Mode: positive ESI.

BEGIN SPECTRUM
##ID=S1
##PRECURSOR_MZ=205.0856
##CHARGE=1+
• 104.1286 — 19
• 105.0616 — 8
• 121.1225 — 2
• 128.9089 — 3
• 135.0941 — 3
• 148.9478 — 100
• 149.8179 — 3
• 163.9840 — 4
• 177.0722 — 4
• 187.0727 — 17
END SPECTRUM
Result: Tentative composition C12H13O3+. A better scan would help confirm this. Much of the strong signal is not assigned to this ion. tR 10.9 min.

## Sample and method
Instrument: LTQ Velos ETD
This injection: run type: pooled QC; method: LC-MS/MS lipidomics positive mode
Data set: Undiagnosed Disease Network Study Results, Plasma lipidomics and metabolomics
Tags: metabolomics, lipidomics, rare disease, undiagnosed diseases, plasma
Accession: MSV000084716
